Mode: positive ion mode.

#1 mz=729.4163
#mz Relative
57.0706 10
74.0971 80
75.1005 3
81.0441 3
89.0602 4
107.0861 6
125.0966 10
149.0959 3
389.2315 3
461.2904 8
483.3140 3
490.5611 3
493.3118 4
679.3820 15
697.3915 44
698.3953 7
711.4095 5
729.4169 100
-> Precursor loses CH4O to 697.3915. Fragments with one fitting formula: 125.0966 C8H13O+, 107.0861 C8H11+. No formula scored well. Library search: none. Retention time: 10.9 min.

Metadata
Mass spectrometer: Q Exactive HF
Preparation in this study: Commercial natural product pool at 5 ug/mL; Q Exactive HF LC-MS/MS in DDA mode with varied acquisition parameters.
Dose: 5 ug/mL
Method: DDA, isolation window setting 2
Material: commercial natural products pool
Project: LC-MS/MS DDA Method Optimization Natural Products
Keywords: Natural compounds, Parameters, DDA
